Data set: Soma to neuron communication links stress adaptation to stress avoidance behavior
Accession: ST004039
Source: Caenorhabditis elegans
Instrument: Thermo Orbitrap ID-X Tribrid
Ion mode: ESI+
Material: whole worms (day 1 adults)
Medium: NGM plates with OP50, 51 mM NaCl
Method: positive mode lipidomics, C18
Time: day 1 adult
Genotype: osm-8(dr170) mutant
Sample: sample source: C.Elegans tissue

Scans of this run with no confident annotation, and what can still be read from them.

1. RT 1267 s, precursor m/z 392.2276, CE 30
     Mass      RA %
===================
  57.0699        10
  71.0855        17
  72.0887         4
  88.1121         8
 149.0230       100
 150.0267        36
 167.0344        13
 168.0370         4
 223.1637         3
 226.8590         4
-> Ion formula probably C18H34NO8+. This spectrum alone may not be enough to confirm it. (p = 0.66).
Annotated peaks: 57.0699: C4H9+; 71.0855: C5H11+; 149.0230: C8H5O3+; 167.0344: C8H7O4+

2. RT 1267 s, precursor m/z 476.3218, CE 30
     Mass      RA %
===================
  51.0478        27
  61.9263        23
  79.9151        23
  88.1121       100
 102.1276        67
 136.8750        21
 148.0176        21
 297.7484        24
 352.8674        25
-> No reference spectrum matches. Candidate ion formulas, none certain: C24H46NO8+ 0.30. Low-mass fragments fit 102.1276 C6H16N+, 88.1121 C5H14N+.

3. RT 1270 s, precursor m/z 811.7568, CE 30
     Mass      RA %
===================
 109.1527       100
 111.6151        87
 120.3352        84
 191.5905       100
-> Ion formula probably C50H100NO6+. The selected precursor is its M+1 isotope peak.

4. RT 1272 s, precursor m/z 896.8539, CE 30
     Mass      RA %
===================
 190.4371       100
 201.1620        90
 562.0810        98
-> Ion formula probably C56H112NO6+. The selected precursor is its M+2 isotope peak. The spectrum may be mixed.

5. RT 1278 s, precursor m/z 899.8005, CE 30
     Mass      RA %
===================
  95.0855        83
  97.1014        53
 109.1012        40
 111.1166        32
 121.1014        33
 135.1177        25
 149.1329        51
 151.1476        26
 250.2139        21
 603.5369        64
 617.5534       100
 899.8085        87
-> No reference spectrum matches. Formula: undetermined. Low-mass fragments fit 151.1476 C11H19+, 121.1014 C9H13+, 111.1166 C8H15+, 109.1012 C8H13+, 97.1014 C7H13+, 95.0855 C7H11+.

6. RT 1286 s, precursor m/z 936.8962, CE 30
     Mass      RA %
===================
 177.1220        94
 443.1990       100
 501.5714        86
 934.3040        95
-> Ion formula probably C59H118NO6+. A better scan would help confirm this.

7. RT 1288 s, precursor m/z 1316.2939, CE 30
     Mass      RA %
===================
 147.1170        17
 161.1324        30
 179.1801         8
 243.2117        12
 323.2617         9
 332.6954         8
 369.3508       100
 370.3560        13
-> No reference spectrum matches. Formula: undetermined. Low-mass fragments fit 161.1324 C12H17+, 147.1170 C11H15+.

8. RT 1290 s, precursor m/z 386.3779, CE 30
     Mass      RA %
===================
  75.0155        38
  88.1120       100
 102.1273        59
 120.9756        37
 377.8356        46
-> Ion formula probably C27H48N+. (p = 0.52) The spectrum may be mixed.
Annotated peaks: 88.1120: C5H14N+; 102.1273: C6H16N+
